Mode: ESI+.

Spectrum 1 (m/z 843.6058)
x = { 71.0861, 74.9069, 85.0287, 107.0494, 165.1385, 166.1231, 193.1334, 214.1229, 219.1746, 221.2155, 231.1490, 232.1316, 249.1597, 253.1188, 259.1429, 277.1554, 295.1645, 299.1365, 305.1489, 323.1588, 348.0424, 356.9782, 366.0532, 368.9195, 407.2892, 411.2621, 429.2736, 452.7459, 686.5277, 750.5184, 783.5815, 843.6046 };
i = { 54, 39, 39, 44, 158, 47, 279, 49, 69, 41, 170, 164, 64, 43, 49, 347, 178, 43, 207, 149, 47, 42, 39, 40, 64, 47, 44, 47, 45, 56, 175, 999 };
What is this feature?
Precursor loses C2H4O2 to 783.5815. By mass alone: 165.1385 C10H17N2+, 85.0287 C4H5O2+, 71.0861 C5H11+. Eluted at 10.6 min.

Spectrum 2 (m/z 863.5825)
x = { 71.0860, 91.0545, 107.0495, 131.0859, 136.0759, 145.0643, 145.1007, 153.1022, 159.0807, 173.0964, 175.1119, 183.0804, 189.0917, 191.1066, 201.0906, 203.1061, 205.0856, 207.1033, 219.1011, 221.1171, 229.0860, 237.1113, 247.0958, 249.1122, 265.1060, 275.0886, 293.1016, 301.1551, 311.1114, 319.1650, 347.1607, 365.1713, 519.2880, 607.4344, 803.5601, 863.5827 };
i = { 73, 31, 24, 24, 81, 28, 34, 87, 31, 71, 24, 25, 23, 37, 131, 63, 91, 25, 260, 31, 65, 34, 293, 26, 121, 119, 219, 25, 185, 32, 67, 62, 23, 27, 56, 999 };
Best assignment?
Precursor loses C2H4O2 to 803.5601. By mass alone: 131.0859 C10H11+, 91.0545 C7H7+, 71.0860 C5H11+. Eluted at 10.4 min.

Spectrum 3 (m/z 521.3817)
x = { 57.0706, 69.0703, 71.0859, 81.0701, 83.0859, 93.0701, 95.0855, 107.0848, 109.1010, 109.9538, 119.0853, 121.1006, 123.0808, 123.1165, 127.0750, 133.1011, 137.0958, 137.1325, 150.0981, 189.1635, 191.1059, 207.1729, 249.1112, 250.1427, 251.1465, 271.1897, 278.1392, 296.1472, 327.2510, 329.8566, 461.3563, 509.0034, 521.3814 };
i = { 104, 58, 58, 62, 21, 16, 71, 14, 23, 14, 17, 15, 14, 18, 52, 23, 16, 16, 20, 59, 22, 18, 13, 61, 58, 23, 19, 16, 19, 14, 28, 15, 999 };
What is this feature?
By mass alone: 137.1325 C10H17+, 133.1011 C10H13+, 123.1165 C9H15+, 119.0853 C9H11+, 109.1010 C8H13+, 95.0855 C7H11+, 93.0701 C7H9+, 83.0859 C6H11+, 81.0701 C6H9+, 71.0859 C5H11+, 69.0703 C5H9+, 57.0706 C4H9+. Eluted at 9.6 min.

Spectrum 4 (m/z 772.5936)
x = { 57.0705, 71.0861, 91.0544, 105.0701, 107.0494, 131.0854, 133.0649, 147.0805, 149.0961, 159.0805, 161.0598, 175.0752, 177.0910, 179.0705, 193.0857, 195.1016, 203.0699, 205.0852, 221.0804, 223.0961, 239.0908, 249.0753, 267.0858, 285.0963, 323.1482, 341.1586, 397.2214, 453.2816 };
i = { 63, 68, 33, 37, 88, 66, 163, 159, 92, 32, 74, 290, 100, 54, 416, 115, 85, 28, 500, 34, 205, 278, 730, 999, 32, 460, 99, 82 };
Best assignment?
By mass alone: 131.0854 C10H11+, 71.0861 C5H11+, 57.0705 C4H9+. Eluted at 10.5 min.

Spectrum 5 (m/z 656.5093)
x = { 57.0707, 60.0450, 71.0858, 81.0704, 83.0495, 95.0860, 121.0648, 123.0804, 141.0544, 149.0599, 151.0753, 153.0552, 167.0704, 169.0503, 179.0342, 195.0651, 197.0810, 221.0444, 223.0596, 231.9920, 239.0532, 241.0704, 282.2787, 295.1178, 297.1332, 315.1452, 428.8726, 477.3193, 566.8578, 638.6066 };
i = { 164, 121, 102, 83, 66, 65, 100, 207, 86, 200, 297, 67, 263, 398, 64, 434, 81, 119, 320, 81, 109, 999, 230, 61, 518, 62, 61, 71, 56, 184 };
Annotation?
By mass alone: 95.0860 C7H11+, 81.0704 C6H9+, 71.0858 C5H11+, 60.0450 C2H6NO+, 57.0707 C4H9+. Eluted at 10.0 min.

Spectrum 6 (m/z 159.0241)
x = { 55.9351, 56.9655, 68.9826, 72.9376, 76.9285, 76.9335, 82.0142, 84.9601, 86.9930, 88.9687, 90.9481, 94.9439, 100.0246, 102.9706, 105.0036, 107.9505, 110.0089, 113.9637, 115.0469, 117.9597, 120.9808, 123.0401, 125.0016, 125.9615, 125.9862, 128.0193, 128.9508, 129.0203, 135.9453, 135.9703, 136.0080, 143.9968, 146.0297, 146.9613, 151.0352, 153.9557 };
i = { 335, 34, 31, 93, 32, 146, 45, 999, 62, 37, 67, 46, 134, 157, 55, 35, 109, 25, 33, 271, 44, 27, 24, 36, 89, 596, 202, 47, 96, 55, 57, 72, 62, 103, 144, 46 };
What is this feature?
Reads as inorganic or metal-containing ion. Eluted at 12.3 min.

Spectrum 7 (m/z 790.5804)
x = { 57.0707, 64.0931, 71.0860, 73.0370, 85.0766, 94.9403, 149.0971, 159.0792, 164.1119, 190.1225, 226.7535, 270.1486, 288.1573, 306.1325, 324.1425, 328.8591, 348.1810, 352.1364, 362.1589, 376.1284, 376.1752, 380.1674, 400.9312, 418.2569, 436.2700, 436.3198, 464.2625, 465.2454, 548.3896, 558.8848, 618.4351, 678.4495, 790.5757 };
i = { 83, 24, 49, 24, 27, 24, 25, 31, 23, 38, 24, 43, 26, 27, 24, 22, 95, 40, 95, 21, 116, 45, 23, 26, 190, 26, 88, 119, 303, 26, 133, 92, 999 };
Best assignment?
By mass alone: 149.0971 C10H13O+, 85.0766 C4H9N2+, 71.0860 C5H11+, 57.0707 C4H9+. Eluted at 10.6 min.

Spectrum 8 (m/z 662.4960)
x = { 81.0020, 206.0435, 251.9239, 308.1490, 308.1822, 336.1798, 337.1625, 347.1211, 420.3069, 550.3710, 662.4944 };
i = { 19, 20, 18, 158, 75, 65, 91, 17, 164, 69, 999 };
assignment = ["", "C8H9NNaO4+", "", "", "C15H27NNaO4+", "", "C16H26NaO6+", "", "C23H43NNaO4+", "C29H53NNaO7+", "C37H69NNaO7+ precursor"]
Which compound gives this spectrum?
Ion C37H69NNaO7+, likely [M+Na]+ of C37H69NO7; structure open. Likely class: Carboxylic acids and derivatives. This ion alone may not settle the call. Eluted at 10.1 min.

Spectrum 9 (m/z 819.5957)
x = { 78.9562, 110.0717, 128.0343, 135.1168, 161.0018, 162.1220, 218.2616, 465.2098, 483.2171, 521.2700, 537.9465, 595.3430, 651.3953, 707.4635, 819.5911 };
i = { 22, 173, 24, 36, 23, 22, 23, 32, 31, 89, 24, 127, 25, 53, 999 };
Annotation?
By mass alone: 135.1168 C10H15+, 128.0343 C5H6NO3+. Eluted at 11.2 min.

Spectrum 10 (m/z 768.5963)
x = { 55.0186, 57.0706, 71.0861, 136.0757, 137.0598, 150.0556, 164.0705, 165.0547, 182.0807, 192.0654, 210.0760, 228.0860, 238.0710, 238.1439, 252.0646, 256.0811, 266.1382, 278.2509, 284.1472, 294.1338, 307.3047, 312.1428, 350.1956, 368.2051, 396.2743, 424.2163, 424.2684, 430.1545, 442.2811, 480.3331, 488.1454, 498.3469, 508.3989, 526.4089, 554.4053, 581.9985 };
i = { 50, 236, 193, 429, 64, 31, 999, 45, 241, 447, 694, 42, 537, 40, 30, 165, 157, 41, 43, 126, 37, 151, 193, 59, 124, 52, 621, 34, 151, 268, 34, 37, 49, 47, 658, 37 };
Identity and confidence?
By mass alone: 71.0861 C5H11+, 57.0706 C4H9+, 55.0186 C3H3O+. Eluted at 10.9 min.

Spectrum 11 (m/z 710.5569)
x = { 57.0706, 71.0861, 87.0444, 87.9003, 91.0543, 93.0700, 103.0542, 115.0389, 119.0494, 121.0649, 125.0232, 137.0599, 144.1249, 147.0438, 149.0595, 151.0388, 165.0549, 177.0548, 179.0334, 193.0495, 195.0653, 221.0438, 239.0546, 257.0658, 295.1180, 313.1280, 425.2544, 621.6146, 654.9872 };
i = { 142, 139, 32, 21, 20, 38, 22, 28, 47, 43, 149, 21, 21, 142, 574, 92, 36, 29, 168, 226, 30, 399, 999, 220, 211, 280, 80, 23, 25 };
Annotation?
By mass alone: 71.0861 C5H11+, 57.0706 C4H9+. Eluted at 10.7 min.

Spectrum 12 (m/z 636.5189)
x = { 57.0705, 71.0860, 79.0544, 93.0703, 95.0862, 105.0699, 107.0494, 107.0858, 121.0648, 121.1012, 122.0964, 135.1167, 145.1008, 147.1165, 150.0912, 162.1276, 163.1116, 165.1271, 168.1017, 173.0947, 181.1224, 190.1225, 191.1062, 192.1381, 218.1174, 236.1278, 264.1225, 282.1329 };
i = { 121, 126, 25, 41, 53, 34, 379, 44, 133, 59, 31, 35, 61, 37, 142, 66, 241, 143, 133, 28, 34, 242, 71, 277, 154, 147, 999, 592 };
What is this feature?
Ranked ion formulas (unconfirmed): C38H70NO6+, score 0.64. Top candidate: [M+NH4]+ of C38H66O6. If C38H70NO6+: assigned ions: 282.1329 C14H20NO5+, 264.1225 C14H18NO4+, 236.1278 C13H18NO3+, 218.1174 C13H16NO2+, 192.1381 C12H18NO+, 191.1062 C12H15O2+, 190.1225 C12H16NO+, 168.1017 C9H14NO2+, 165.1271 C11H17O+, 163.1116 C11H15O+, 162.1276 C11H16N+, 150.0912 C9H12NO+, 145.1008 C11H13+, 121.1012 C9H13+, 121.0648 C8H9O+, 107.0858 C8H11+, 107.0494 C7H7O+, 95.0862 C7H11+, 93.0703 C7H9+, 71.0860 C5H11+, 57.0705 C4H9+. Eluted at 10.3 min.

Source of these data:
MS platform: Q Exactive Plus
This injection: material: backyard soil; state: OK; method: C18 reverse phase, positive mode, Q Exactive Plus; extract: methanol/dichloromethane/ethyl acetate/acetonitrile 1:1:1:1; setting: city: Binger
Study: Universtiy of Oklahoma USA soils 2019
Repository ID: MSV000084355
